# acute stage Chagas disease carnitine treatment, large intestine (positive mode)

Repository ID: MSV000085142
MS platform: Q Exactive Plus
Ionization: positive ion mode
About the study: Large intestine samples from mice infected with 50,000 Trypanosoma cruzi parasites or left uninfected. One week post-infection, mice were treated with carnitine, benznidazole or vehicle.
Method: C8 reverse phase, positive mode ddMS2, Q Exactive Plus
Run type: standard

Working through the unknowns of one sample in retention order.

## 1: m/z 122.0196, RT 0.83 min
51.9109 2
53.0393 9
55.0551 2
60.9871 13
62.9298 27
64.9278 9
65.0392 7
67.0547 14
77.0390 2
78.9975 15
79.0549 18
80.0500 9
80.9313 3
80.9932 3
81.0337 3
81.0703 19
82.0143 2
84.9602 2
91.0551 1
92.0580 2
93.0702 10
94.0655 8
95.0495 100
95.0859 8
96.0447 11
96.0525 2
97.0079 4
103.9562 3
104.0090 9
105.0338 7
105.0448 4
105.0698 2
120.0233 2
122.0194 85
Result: No formula scored well. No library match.

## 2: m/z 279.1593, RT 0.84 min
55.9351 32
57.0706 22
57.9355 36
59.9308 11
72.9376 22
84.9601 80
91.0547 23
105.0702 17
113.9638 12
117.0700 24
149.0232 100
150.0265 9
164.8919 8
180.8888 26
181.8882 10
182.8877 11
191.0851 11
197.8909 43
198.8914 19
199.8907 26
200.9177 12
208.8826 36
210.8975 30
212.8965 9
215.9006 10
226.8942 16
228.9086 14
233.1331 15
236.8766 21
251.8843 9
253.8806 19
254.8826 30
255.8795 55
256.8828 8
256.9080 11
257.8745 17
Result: The ion is C16H23O4+. Much of the strong signal is not assigned to this ion.

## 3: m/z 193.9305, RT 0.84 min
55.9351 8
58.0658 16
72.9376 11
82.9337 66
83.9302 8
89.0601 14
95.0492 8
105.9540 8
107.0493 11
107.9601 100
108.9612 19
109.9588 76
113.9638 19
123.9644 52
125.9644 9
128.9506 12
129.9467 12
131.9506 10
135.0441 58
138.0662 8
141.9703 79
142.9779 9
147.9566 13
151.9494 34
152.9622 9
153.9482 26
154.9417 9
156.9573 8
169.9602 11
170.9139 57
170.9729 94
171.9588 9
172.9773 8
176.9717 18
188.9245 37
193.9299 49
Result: Likely inorganic or metal-containing ion.
